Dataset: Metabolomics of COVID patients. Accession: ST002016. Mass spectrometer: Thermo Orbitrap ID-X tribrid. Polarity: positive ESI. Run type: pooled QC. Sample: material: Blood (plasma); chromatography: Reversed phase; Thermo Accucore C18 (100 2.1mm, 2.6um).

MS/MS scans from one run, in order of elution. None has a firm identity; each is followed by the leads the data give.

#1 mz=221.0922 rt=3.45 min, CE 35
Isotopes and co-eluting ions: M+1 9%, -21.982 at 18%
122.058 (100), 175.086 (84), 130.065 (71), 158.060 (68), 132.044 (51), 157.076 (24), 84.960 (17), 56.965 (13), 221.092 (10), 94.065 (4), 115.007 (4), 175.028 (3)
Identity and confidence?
C11H13N2O3+; most likely C11H12N2O3 as [M+H]+. No structure assigned.
Annotated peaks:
  221.092: C11H13N2O3+ precursor
  175.086: C10H11N2O+
  158.060: C10H8NO+
  157.076: C10H9N2+
  132.044: C8H6NO+
  130.065: C9H8N+
Chance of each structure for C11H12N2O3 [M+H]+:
  0.47 Oxindolylalanine, NC(CC1C(=O)Nc2ccccc21)C(=O)O
  0.07 O=C(O)C1CC2c3ccccc3NOC2N1
  0.04 O=C(O)C1CC2(O)c3ccccc3NC2N1
  0.04 O=C(O)C1NC2Nc3ccccc3C2C1O
  0.38 not listed

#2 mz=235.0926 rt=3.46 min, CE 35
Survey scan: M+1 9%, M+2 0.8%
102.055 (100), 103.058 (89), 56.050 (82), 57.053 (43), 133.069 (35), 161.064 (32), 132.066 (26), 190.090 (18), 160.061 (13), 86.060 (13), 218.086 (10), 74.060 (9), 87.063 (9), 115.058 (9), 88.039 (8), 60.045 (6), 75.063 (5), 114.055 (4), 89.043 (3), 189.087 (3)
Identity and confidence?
Tentatively Ethylenediaminetriacetic acid, O=C(O)CNCCN(CC(=O)O)CC(=O)O (C8H14N2O6, [M+H]+). Class: Carboxylic acids and derivatives.
Annotated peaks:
  160.061: C6H10NO4+
  132.066: C5H10NO3+
  114.055: C5H8NO2+
  102.055: C4H8NO2+
  88.039: C3H6NO2+
  86.060: C4H8NO+
  74.060: C3H8NO+
  60.045: C2H6NO+
  56.050: C3H6N+
Chance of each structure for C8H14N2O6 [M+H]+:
  0.70 Ethylenediaminetriacetic acid, O=C(O)CNCCN(CC(=O)O)CC(=O)O
  0.30 not listed

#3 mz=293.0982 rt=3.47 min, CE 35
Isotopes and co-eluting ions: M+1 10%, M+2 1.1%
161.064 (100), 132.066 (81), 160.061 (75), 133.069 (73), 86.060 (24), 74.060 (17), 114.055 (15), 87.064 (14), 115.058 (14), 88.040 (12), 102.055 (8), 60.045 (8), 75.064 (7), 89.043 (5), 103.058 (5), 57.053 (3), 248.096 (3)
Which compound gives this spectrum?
Likely EDTA, O=C(O)CN(CCN(CC(=O)O)CC(=O)O)CC(=O)O (C10H16N2O8, [M+H]+). Class: Carboxylic acids and derivatives.
Annotated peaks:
  160.061: C6H10NO4+ from *CCN(CC(=O)O)CC(=O)O
  132.066: C5H10NO3+
  114.055: C5H8NO2+
  102.055: C4H8NO2+
  88.040: C3H6NO2+
  86.060: C4H8NO+
  74.060: C3H8NO+
  60.045: C2H6NO+
Chance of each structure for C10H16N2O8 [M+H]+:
  0.90 EDTA, O=C(O)CN(CCN(CC(=O)O)CC(=O)O)CC(=O)O
  0.10 not listed

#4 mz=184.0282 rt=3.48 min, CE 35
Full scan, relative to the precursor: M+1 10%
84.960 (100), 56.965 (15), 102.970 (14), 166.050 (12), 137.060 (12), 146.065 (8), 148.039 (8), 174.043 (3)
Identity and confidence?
Reads as inorganic or metal-containing ion.

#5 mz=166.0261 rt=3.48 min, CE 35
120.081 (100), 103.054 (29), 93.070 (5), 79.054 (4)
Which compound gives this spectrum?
No confident match or formula. The spectrum may be mixed.

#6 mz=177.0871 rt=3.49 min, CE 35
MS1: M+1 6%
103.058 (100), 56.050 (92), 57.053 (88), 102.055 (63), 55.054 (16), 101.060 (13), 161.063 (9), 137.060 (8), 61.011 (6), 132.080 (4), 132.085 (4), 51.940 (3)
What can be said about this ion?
The ion is C6H13N2O4+. Much of the strong signal is not assigned to this ion.

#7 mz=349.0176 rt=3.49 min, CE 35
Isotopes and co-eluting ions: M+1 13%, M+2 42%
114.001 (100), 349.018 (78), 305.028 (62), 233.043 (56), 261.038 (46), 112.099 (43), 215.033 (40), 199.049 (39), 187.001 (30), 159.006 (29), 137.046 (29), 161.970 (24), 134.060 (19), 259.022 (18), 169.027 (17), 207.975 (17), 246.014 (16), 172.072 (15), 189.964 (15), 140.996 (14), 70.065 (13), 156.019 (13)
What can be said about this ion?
Losses from the precursor: CO2 to 305.028. Small ions: 137.046 C5H5N4O+, 70.065 C4H8N+.

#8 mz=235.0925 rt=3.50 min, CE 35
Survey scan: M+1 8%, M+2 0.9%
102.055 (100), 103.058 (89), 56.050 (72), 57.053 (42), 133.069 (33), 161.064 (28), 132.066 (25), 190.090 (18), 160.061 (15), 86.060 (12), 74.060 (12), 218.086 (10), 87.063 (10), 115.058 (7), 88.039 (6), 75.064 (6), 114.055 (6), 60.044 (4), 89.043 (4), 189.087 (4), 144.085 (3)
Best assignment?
Tentatively Ethylenediaminetriacetic acid, O=C(O)CNCCN(CC(=O)O)CC(=O)O (C8H14N2O6, [M+H]+). Class: Carboxylic acids and derivatives.
Annotated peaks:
  160.061: C6H10NO4+
  132.066: C5H10NO3+
  114.055: C5H8NO2+
  102.055: C4H8NO2+
  88.039: C3H6NO2+
  86.060: C4H8NO+
  74.060: C3H8NO+
  60.044: C2H6NO+
  56.050: C3H6N+
Chance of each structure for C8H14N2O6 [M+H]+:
  0.70 Ethylenediaminetriacetic acid, O=C(O)CNCCN(CC(=O)O)CC(=O)O
  0.30 not listed
